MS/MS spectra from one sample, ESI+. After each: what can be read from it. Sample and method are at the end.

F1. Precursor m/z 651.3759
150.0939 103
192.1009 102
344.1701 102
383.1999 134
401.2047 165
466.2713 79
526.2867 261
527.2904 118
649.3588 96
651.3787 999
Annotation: No confident match or formula. Elutes at 4.4 min.

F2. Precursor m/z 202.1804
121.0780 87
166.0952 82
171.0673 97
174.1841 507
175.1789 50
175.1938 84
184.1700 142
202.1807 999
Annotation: The ion is C11H24NO2+. A better scan would help confirm this. Elutes at 4.4 min.

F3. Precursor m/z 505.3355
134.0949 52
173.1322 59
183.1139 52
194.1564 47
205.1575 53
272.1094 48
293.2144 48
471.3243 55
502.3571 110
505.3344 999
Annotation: The ion is C24H50NaO9+. Another ion of the same compound would help confirm this. Elutes at 4.4 min.

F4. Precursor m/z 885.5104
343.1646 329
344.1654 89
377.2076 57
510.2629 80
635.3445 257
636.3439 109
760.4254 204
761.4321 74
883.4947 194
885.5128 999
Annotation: Not annotated. Elutes at 4.4 min.

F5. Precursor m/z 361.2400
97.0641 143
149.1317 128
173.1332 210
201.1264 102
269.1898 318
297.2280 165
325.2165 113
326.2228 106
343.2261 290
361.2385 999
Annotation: Low-mass fragments fit 173.1332 C13H17+. Elutes at 4.4 min.

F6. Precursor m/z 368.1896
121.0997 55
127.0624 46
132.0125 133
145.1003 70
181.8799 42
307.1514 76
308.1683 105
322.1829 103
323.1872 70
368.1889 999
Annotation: The ion is C19H30NO4S+. A better scan would help confirm this. Elutes at 4.4 min.

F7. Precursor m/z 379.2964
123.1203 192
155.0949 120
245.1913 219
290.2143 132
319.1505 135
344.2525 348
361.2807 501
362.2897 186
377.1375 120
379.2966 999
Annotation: Best ion formula, uncertain: C22H39N2O3+. A better scan would help confirm this. Elutes at 4.4 min.

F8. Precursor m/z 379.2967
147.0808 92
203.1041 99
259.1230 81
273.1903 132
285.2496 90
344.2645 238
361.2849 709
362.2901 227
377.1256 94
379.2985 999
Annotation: Losses from the precursor: H2O to 361.2849. Elutes at 4.5 min.

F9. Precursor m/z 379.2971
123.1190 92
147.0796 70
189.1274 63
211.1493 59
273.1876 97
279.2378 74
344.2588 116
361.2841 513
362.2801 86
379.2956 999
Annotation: The ion is C22H39N2O3+. A better scan would help confirm this. Elutes at 4.5 min.
Peak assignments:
147.0796 C10H11O+
189.1274 C13H17O+
344.2588 C22H34NO2+ (loss of H2O + NH3)
361.2841 C22H37N2O2+ (loss of H2O)
379.2956 precursor

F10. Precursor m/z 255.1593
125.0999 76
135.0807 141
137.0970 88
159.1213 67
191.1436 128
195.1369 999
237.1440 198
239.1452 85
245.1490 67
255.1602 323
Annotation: The ion is C14H23O4+. A better scan would help confirm this. Elutes at 4.5 min.

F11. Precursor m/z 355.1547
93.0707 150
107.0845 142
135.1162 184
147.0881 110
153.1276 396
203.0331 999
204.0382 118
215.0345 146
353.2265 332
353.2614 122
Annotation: The ion is C21H23O5+. Likely class: Coumarins and derivatives. Elutes at 4.5 min.
Peak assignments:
93.0707 C7H9+
135.1162 C10H15+
153.1276 C10H17O+
203.0331 C11H7O4+
215.0345 C12H7O4+
Candidates, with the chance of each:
6',7'-Dihydroxybergamottin, CC(=CCOc1c2ccoc2cc2oc(=O)ccc12)CCC(O)C(C)(C)O as [M+H-H2O]+ 0.30
Epoxybergamottin, CC(=CCOc1c2ccoc2cc2oc(=O)ccc12)CCC1OC1(C)C as [M+H]+ 0.15
Notopterol, CC(C)=CC(O)CC(C)=CCOc1c2ccoc2cc2oc(=O)ccc12 as [M+H]+ 0.09
CC(=CCOc1c2ccoc2cc2oc(=O)ccc12)CC=CC(C)(C)O as [M+H]+ 0.09
CC(=CCOc1c2occc2cc2ccc(=O)oc12)CC=CC(C)(C)O as [M+H]+ 0.07
not listed 0.30

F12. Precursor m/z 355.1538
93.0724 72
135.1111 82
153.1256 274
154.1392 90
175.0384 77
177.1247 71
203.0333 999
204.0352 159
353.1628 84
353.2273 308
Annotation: Best ion formula, uncertain: C21H23O5+. Likely class: Coumarins and derivatives. Elutes at 4.5 min.
Peak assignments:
175.0384 C10H7O3+
203.0333 C11H7O4+
Candidates, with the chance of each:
6',7'-Dihydroxybergamottin, CC(=CCOc1c2ccoc2cc2oc(=O)ccc12)CCC(O)C(C)(C)O as [M+H-H2O]+ 0.25
Epoxybergamottin, CC(=CCOc1c2ccoc2cc2oc(=O)ccc12)CCC1OC1(C)C as [M+H]+ 0.12
CC(=CCOc1c2occc2cc2ccc(=O)oc12)CC=CC(C)(C)O as [M+H]+ 0.06
CC(=CCOc1c2ccoc2cc2oc(=O)ccc12)CC=CC(C)(C)O as [M+H]+ 0.05
Lansiumarin C, C=C(C)C(O)CCC(C)=CCOc1c2occc2cc2ccc(=O)oc12 as [M+H]+ 0.05
not listed 0.47

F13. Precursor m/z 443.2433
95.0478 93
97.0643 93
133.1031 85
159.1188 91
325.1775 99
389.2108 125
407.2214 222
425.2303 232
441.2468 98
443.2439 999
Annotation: Likely formula C26H34O6 ([M+H]+, ion C26H35O6+). Elutes at 4.6 min.

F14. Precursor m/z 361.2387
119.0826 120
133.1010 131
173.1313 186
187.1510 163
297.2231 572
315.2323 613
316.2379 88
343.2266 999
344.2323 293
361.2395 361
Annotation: Likely formula C22H32O4 ([M+H]+, ion C22H33O4+). A better scan would help confirm this. Elutes at 4.6 min.
Peak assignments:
133.1010 C10H13+
315.2323 C21H31O2+ (loss of CH2O2)
343.2266 C22H31O3+ (loss of H2O)
361.2395 precursor
Candidates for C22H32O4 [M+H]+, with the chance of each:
9alpha-hydroxy-3-oxo-23,24-bisnorchol-4-en-22-oate, CC(C(=O)O)C1CCC2C3CCC4=CC(=O)CCC4(C)C3(O)CCC12C 0.30
CC(C(=O)O)C1CCC2C3CCC4CC5CCC4(C)C3(O5)C(=O)CC12C 0.04
not listed 0.66

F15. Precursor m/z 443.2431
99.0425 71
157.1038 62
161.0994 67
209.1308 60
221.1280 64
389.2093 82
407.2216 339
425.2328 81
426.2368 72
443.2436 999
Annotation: Likely formula C26H34O6 ([M+H]+, ion C26H35O6+). Elutes at 4.6 min.

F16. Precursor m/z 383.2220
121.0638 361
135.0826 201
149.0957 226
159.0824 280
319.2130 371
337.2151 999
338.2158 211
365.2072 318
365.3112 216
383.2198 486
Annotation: The ion is C24H31O4+. Much of the strong signal is not assigned to this ion. Elutes at 4.6 min.

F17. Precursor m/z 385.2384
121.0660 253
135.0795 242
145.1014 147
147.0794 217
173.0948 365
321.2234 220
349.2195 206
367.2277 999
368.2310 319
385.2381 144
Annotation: Best ion formula, uncertain: C24H33O4+. Elutes at 4.6 min.

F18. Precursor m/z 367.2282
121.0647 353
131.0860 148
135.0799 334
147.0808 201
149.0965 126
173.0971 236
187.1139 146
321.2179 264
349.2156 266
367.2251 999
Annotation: Best ion formula, uncertain: C24H31O3+. Elutes at 4.6 min.

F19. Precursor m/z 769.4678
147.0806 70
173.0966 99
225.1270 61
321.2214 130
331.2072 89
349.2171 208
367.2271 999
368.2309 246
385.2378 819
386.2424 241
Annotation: Best ion formula, uncertain: C48H65O8+. Elutes at 4.6 min.
Peak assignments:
147.0806 C10H11O+
173.0966 C12H13O+
225.1270 C16H17O+
321.2214 C23H29O+
349.2171 C24H29O2+
367.2271 C24H31O3+
385.2378 C24H33O4+

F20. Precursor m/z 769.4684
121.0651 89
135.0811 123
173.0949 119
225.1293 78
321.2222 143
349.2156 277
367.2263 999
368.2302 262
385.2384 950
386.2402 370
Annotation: Best ion formula, uncertain: C48H65O8+. Elutes at 4.6 min.
Peak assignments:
121.0651 C8H9O+
135.0811 C9H11O+
321.2222 C23H29O+
349.2156 C24H29O2+
367.2263 C24H31O3+
385.2384 C24H33O4+

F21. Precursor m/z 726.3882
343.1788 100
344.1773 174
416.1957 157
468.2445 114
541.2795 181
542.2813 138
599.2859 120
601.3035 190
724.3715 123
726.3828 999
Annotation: Unassigned. Elutes at 4.6 min.

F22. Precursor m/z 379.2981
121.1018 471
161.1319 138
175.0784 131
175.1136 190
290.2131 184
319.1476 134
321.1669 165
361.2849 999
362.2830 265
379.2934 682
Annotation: Low-mass fragments fit 161.1319 C12H17+, 121.1018 C9H13+. Elutes at 4.6 min.

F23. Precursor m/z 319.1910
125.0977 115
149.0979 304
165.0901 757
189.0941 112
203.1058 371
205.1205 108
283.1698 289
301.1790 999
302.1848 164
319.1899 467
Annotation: The ion is C19H27O4+. A better scan would help confirm this. Elutes at 4.7 min.
Peak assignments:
203.1058 C13H15O2+
283.1698 C19H23O2+ (loss of 2 H2O)
301.1790 C19H25O3+ (loss of H2O)
319.1899 precursor

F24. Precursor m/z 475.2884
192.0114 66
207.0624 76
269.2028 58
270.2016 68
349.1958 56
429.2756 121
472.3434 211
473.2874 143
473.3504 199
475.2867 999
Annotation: No annotation. Elutes at 4.7 min.

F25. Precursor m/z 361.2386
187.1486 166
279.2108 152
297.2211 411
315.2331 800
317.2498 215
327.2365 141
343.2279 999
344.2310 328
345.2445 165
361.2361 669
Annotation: The ion is C22H33O4+. A better scan would help confirm this. Elutes at 4.7 min.
Peak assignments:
187.1486 C14H19+
279.2108 C21H27+ (loss of CH6O4)
297.2211 C21H29O+ (loss of CH2O2 + H2O)
315.2331 C21H31O2+ (loss of CH2O2)
343.2279 C22H31O3+ (loss of H2O)
361.2361 precursor

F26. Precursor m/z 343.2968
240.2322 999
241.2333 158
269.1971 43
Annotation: The ion is C19H39N2O3+. Likely class: Carboxylic acids and derivatives. A better scan would help confirm this. Elutes at 4.7 min.
Peak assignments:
240.2322 C15H30NO+

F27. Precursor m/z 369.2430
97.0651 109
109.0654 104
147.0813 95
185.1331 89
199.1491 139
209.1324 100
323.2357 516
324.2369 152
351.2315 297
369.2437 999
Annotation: The ion is C24H33O3+. Likely class: Steroids and steroid derivatives. Elutes at 4.8 min.
Peak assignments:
97.0651 C6H9O+
109.0654 C7H9O+
147.0813 C10H11O+
185.1331 C14H17+
199.1491 C15H19+
209.1324 C16H17+
351.2315 C24H31O2+ (loss of H2O)
369.2437 precursor
Candidates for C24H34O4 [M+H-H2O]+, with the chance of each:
3,12-Dioxochol-4-en-24-oic Acid, CC(CCC(=O)O)C1CCC2C3CCC4=CC(=O)CCC4(C)C3CC(=O)C12C 0.17
not listed 0.83

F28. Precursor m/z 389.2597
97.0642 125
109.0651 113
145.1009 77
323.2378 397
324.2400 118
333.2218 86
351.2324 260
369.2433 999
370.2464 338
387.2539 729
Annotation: Low-mass fragments fit 145.1009 C11H13+, 109.0651 C7H9O+. Elutes at 4.8 min.

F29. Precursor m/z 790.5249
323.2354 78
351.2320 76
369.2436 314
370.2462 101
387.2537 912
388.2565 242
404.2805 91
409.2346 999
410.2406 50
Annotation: Best ion formula, uncertain: C48H72NO8+. Another ion of the same compound would help confirm this. Elutes at 4.8 min.

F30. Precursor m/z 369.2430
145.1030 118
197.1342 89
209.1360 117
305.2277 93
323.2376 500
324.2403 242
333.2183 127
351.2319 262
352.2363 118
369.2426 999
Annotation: The ion is C24H33O3+. Elutes at 4.8 min.

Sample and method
Organism or sample type: Homo sapiens
Instrument: maXis impact HD
Preparation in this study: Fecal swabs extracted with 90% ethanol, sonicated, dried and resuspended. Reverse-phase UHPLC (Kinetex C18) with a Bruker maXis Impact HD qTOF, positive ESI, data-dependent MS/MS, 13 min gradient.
Extract: 90% ethanol-water
Method: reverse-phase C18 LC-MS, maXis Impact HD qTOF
Material: stool (fecal swab)
Data set: American Gut Phase 1 - Metabolomics
Keywords: human, stool, fecal, metabolome
Accession: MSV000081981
